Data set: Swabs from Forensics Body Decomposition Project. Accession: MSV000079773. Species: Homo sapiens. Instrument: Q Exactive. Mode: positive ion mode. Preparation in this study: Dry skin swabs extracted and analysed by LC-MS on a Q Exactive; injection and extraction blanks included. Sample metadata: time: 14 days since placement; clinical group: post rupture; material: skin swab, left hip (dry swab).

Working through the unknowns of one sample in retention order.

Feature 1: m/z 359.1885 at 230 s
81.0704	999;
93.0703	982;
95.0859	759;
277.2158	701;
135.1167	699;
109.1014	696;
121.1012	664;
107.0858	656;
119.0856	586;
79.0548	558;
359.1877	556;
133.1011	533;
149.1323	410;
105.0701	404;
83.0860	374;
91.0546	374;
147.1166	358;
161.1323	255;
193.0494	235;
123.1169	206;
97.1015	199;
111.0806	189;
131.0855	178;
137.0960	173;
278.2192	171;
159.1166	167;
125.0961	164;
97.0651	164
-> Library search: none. Candidate ion formulas, none certain: C18H31O5S+, score 0.29. By mass alone: 161.1323 C12H17+, 159.1166 C12H15+, 149.1323 C11H17+, 147.1166 C11H15+, 135.1167 C10H15+, 131.0855 C10H11+, 123.1169 C9H15+, 119.0856 C9H11+, 109.1014 C8H13+, 107.0858 C8H11+, 105.0701 C8H9+, 97.1015 C7H13+, 97.0651 C6H9O+, 95.0859 C7H11+, 93.0703 C7H9+, 91.0546 C7H7+, 83.0860 C6H11+, 81.0704 C6H9+, 79.0548 C6H7+.

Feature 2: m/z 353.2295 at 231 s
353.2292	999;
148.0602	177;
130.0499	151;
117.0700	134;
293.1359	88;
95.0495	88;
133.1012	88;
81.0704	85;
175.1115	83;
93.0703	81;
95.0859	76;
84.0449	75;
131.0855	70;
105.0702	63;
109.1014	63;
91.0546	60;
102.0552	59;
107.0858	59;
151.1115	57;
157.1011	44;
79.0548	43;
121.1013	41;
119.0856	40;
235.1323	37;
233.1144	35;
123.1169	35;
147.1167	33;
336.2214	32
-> Best ion formula, uncertain: C18H34NaO5+. Another ion of the same compound would help confirm this. Confidence 0.86.
Peak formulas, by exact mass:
- 79.0548 C6H7+
- 81.0704 C6H9+
- 91.0546 C7H7+
- 93.0703 C7H9+
- 95.0495 C6H7O+
- 95.0859 C7H11+
- 105.0702 C8H9+
- 107.0858 C8H11+
- 109.1014 C8H13+
- 117.0700 C9H9+
- 119.0856 C9H11+
- 123.1169 C9H15+
- 131.0855 C10H11+
- 147.1167 C11H15+
- 151.1115 C10H15O+
- 157.1011 C12H13+
- 175.1115 C12H15O+
- 353.2292 C18H34NaO5+ (precursor)

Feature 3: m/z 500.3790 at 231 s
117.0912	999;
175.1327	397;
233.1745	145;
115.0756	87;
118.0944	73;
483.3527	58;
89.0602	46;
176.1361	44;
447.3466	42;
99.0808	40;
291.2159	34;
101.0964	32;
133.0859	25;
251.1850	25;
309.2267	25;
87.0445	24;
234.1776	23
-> Likely PPG (8), CC(O)COC(C)COC(C)COC(C)COC(C)COC(C)COC(C)COC(C)CO (C24H50O9, [M+NH4]+). Likely class: Organooxygen compounds. Confidence 0.76.
Peak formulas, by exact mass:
- 89.0602 C4H9O2+ (piece *COC(C)CO)
- 99.0808 C6H11O+
- 115.0756 C6H11O2+
- 117.0912 C6H13O2+
- 175.1327 C9H19O3+
- 233.1745 C12H25O4+
- 483.3527 C24H51O9+ loss of NH3
Structure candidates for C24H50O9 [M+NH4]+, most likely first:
- PPG (8), CC(O)COC(C)COC(C)COC(C)COC(C)COC(C)COC(C)COC(C)CO (76%)
- OCCCOCCCOCCCOCCCOCCCOCCCOCCCOCCCO (5%)
- CC(O)COC(C)COC(C)COC(C)COCC(C)OCC(C)OCC(C)OCC(C)O (4%)
- not listed (15%)

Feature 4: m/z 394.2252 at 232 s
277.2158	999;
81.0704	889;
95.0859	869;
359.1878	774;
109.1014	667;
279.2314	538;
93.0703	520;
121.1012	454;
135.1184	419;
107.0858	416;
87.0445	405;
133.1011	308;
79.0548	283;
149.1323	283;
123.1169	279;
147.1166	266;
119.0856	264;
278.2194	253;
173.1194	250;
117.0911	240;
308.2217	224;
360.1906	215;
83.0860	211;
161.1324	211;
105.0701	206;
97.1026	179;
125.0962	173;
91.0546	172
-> Composition C18H36NO6S+; not identified further. Confidence 0.97.
Peak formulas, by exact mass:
- 79.0548 C6H7+
- 81.0704 C6H9+
- 83.0860 C6H11+
- 87.0445 C4H7O2+
- 91.0546 C7H7+
- 93.0703 C7H9+
- 95.0859 C7H11+
- 105.0701 C8H9+
- 107.0858 C8H11+
- 109.1014 C8H13+
- 117.0911 C6H13O2+
- 119.0856 C9H11+
- 123.1169 C9H15+
- 125.0962 C8H13O+
- 147.1166 C11H15+
- 149.1323 C11H17+
- 161.1324 C12H17+
- 173.1194 C12H15N+•
- 308.2217 C18H30NO3+ loss of H6O3S
- 359.1878 C18H31O5S+ loss of H2O + NH3

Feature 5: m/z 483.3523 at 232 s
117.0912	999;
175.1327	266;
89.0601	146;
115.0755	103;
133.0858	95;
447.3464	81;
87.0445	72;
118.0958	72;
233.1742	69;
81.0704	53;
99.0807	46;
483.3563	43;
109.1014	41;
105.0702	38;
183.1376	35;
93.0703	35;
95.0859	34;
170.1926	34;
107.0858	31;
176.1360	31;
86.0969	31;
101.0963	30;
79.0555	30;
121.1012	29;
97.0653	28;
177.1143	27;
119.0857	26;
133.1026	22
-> [M+H]+ of C24H50O9; best candidate, uncertain: PPG (8), CC(O)COC(C)COC(C)COC(C)COC(C)COC(C)COC(C)COC(C)CO. Likely class: Organooxygen compounds. Confidence 0.61.
Peak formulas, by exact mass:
- 81.0704 C6H9+
- 87.0445 C4H7O2+
- 89.0601 C4H9O2+
- 99.0807 C6H11O+
- 109.1014 C8H13+
- 115.0755 C6H11O2+
- 117.0912 C6H13O2+
- 175.1327 C9H19O3+
- 233.1742 C12H25O4+
- 483.3563 C24H51O9+ (precursor)
Structure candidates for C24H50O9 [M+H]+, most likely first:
- PPG (8), CC(O)COC(C)COC(C)COC(C)COC(C)COC(C)COC(C)COC(C)CO (61%)
- OCCCOCCCOCCCOCCCOCCCOCCCOCCCOCCCO (3%)
- CC(O)COC(C)COC(C)COC(C)COCC(C)OCC(C)OCC(C)OCC(C)O (3%)
- not listed (33%)

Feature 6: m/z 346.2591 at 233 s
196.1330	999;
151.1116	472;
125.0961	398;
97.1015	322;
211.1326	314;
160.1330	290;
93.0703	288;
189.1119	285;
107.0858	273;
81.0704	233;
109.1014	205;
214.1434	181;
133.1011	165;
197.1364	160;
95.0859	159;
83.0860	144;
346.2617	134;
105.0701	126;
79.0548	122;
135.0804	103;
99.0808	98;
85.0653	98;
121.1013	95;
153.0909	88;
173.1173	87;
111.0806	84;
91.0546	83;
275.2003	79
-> Best ion formula, uncertain: C18H36NO5+. Another ion of the same compound would help confirm this. Confidence 0.85.
Peak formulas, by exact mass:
- 79.0548 C6H7+
- 81.0704 C6H9+
- 83.0860 C6H11+
- 85.0653 C5H9O+
- 91.0546 C7H7+
- 93.0703 C7H9+
- 95.0859 C7H11+
- 97.1015 C7H13+
- 99.0808 C6H11O+
- 105.0701 C8H9+
- 107.0858 C8H11+
- 109.1014 C8H13+
- 111.0806 C7H11O+
- 125.0961 C8H13O+
- 135.0804 C9H11O+
- 151.1116 C10H15O+
- 153.0909 C9H13O2+
- 160.1330 C8H18NO2+
- 173.1173 C9H17O3+
- 189.1119 C9H17O4+
- 214.1434 C11H20NO3+
- 275.2003 C18H27O2+ loss of H9NO3
- 346.2617 C18H36NO5+ (precursor)

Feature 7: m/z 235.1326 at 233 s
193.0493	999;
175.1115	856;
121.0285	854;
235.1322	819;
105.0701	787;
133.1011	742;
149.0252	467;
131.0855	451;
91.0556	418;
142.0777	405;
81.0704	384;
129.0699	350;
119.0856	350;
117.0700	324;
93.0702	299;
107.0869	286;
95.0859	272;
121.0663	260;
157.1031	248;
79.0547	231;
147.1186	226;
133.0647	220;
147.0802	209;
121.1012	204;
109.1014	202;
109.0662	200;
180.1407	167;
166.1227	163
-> Composition C14H19O3+; not identified further. Possibly formed in the source. Confidence 1.00.
Peak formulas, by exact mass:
- 79.0547 C6H7+
- 81.0704 C6H9+
- 93.0702 C7H9+
- 95.0859 C7H11+
- 105.0701 C8H9+
- 109.1014 C8H13+
- 117.0700 C9H9+
- 119.0856 C9H11+
- 121.0285 C7H5O2+
- 129.0699 C10H9+
- 131.0855 C10H11+
- 133.0647 C9H9O+
- 142.0777 C11H10+•
- 147.0802 C10H11O+ loss of C4H8O2
- 175.1115 C12H15O+ loss of C2H4O2
- 235.1322 C14H19O3+ (precursor)

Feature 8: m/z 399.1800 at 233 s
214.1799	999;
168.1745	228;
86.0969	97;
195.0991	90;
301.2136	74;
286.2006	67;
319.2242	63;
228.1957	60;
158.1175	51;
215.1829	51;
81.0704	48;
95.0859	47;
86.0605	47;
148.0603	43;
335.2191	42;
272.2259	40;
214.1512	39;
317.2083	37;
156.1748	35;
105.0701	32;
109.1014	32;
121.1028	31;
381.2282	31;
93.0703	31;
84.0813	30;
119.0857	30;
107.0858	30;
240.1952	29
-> Composition C18H32NaO6S+; not identified further. Another ion of the same compound would help confirm this. Much of the strong signal is not assigned to this ion.

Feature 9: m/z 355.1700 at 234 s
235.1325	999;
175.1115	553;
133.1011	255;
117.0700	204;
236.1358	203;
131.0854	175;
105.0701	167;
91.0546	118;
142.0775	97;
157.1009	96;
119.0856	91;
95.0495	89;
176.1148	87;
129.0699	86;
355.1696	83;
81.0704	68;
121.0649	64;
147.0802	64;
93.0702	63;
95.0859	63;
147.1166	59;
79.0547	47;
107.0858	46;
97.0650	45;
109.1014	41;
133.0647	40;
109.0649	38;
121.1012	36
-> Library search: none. Formula: undetermined. By mass alone: 157.1009 C12H13+, 147.1166 C11H15+, 131.0854 C10H11+, 129.0699 C10H9+, 119.0856 C9H11+, 117.0700 C9H9+, 105.0701 C8H9+, 95.0859 C7H11+, 95.0495 C6H7O+, 93.0702 C7H9+, 91.0546 C7H7+, 81.0704 C6H9+.

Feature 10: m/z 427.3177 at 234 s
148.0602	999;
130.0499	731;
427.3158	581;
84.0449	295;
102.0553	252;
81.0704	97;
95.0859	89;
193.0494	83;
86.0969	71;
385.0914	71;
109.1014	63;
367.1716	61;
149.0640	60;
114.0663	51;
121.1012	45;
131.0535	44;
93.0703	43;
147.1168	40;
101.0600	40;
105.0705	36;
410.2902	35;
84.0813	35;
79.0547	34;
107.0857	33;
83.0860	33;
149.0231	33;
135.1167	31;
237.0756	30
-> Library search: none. Formula: undetermined. By mass alone: 130.0499 C5H8NO3+, 114.0663 C4H8N3O+, 109.1014 C8H13+, 102.0553 C4H8NO2+, 95.0859 C7H11+, 86.0969 C5H12N+, 84.0449 C4H6NO+, 81.0704 C6H9+.

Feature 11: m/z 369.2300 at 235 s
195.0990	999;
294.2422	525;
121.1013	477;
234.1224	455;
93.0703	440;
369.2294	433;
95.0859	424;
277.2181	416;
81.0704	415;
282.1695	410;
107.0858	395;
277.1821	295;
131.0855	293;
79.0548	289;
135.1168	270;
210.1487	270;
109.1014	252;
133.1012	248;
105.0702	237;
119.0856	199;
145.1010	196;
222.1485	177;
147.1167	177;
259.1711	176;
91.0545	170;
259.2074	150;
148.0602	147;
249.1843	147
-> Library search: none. Formula: undetermined. By mass alone: 147.1167 C11H15+, 145.1010 C11H13+, 135.1168 C10H15+, 131.0855 C10H11+, 119.0856 C9H11+, 109.1014 C8H13+, 107.0858 C8H11+, 105.0702 C8H9+, 95.0859 C7H11+, 93.0703 C7H9+, 91.0545 C7H7+, 81.0704 C6H9+, 79.0548 C6H7+.

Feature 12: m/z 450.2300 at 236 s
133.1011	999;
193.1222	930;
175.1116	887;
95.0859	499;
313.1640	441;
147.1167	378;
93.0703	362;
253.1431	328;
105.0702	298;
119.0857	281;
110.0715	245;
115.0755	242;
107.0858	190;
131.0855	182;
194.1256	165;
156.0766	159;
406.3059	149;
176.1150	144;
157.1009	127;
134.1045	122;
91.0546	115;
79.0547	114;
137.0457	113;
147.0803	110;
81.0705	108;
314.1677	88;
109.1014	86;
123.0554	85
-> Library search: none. Formula: undetermined. By mass alone: 157.1009 C12H13+, 156.0766 C6H10N3O2+, 147.1167 C11H15+, 131.0855 C10H11+, 119.0857 C9H11+, 110.0715 C5H8N3+, 109.1014 C8H13+, 107.0858 C8H11+, 105.0702 C8H9+, 95.0859 C7H11+, 93.0703 C7H9+, 91.0546 C7H7+, 81.0705 C6H9+, 79.0547 C6H7+.

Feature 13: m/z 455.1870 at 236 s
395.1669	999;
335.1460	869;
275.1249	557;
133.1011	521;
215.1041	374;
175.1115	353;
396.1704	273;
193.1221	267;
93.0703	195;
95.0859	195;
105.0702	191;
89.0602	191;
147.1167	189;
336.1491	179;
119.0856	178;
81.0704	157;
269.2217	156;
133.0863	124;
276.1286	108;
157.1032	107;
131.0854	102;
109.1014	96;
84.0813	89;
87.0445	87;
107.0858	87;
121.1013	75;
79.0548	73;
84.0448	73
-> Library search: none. Formula: undetermined. Losses from the precursor: C2H4O2 to 395.1669, C6H12O6 to 275.1249. By mass alone: 147.1167 C11H15+, 131.0854 C10H11+, 119.0856 C9H11+, 109.1014 C8H13+, 107.0858 C8H11+, 105.0702 C8H9+, 95.0859 C7H11+, 93.0703 C7H9+, 89.0602 C4H9O2+, 87.0445 C4H7O2+, 84.0813 C5H10N+, 84.0448 C4H6NO+, 81.0704 C6H9+, 79.0548 C6H7+.

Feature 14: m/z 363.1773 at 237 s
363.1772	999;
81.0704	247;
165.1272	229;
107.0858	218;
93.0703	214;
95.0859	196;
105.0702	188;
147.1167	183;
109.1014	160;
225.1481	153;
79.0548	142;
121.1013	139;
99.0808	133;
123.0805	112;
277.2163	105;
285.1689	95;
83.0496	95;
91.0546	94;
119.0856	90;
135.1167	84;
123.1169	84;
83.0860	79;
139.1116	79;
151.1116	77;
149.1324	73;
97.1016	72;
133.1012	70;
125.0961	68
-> Best ion formula, uncertain: C18H28NaO6+. Confidence 0.57.
Peak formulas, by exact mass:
- 79.0548 C6H7+
- 81.0704 C6H9+
- 83.0496 C5H7O+
- 83.0860 C6H11+
- 91.0546 C7H7+
- 93.0703 C7H9+
- 95.0859 C7H11+
- 97.1016 C7H13+
- 99.0808 C6H11O+
- 105.0702 C8H9+
- 107.0858 C8H11+
- 109.1014 C8H13+
- 119.0856 C9H11+
- 123.0805 C8H11O+
- 123.1169 C9H15+
- 125.0961 C8H13O+
- 135.1167 C10H15+
- 139.1116 C9H15O+
- 147.1167 C11H15+
- 149.1324 C11H17+
- 151.1116 C10H15O+
- 165.1272 C11H17O+
- 225.1481 C13H21O3+
- 363.1772 C18H28NaO6+ (precursor)

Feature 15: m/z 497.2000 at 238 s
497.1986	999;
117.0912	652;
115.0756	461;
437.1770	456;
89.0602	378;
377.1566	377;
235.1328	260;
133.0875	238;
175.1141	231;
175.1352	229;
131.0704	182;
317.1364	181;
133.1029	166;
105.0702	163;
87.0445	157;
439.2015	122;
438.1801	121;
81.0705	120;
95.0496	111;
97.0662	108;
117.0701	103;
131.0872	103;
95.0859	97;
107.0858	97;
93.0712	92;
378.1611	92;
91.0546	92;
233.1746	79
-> Best ion formula, uncertain: C22H34NaO11+. This scan alone may not settle the call. Confidence 0.68.
Peak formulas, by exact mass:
- 81.0705 C6H9+
- 87.0445 C4H7O2+
- 89.0602 C4H9O2+
- 91.0546 C7H7+
- 95.0496 C6H7O+
- 95.0859 C7H11+
- 105.0702 C8H9+
- 107.0858 C8H11+
- 115.0756 C6H11O2+
- 117.0701 C9H9+
- 117.0912 C6H13O2+
- 131.0704 C6H11O3+
- 233.1746 C12H25O4+
- 235.1328 C14H19O3+
- 317.1364 C16H22NaO5+
- 377.1566 C18H26NaO7+
- 437.1770 C20H30NaO9+ loss of C2H4O2
- 497.1986 C22H34NaO11+ (precursor)

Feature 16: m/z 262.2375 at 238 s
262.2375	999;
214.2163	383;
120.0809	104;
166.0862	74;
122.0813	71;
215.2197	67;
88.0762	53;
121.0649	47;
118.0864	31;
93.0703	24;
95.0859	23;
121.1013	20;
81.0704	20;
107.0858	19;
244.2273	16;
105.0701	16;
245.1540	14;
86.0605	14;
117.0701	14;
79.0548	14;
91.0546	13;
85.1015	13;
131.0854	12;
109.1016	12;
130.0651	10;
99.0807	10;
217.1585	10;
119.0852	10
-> Best ion formula, uncertain: C14H32NO3+. Confidence 0.59.
Peak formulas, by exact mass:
- 81.0704 C6H9+
- 88.0762 C4H10NO+
- 93.0703 C7H9+
- 95.0859 C7H11+
- 105.0701 C8H9+
- 107.0858 C8H11+
- 118.0864 C5H12NO2+
- 122.0813 C4H12NO3+
- 214.2163 C13H28NO+ loss of CH4O2
- 244.2273 C14H30NO2+ loss of H2O
- 262.2375 C14H32NO3+ (precursor)

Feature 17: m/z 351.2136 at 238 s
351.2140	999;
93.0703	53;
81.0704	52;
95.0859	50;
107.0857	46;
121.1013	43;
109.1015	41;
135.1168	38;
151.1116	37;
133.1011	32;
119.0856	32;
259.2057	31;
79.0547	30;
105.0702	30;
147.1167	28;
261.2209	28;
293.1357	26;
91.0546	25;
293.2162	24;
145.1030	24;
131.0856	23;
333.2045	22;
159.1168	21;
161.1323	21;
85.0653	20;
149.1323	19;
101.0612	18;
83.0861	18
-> Best ion formula, uncertain: C18H32NaO5+. Confidence 0.58.
Peak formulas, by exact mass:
- 79.0547 C6H7+
- 81.0704 C6H9+
- 83.0861 C6H11+
- 85.0653 C5H9O+
- 91.0546 C7H7+
- 93.0703 C7H9+
- 95.0859 C7H11+
- 105.0702 C8H9+
- 107.0857 C8H11+
- 109.1015 C8H13+
- 119.0856 C9H11+
- 131.0856 C10H11+
- 135.1168 C10H15+
- 147.1167 C11H15+
- 149.1323 C11H17+
- 151.1116 C10H15O+
- 159.1168 C12H15+
- 161.1323 C12H17+
- 259.2057 C18H27O+ loss of H5NaO4
- 293.1357 C14H22NaO5+ loss of C4H10
- 333.2045 C18H30NaO4+ loss of H2O
- 351.2140 C18H32NaO5+ (precursor)

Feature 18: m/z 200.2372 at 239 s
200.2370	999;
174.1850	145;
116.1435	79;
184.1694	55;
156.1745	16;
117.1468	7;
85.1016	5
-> Best ion formula, uncertain: C13H30N+.

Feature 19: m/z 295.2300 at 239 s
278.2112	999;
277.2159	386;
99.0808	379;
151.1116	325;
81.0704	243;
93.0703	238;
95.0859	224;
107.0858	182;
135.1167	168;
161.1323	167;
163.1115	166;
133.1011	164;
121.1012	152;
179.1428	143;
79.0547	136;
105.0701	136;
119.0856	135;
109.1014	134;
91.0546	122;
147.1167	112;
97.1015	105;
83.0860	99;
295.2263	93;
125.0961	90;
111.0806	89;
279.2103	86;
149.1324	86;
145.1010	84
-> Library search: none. Formula: undetermined. By mass alone: 95.0859 C7H11+, 93.0703 C7H9+, 91.0546 C7H7+, 83.0860 C6H11+, 81.0704 C6H9+, 79.0547 C6H7+.
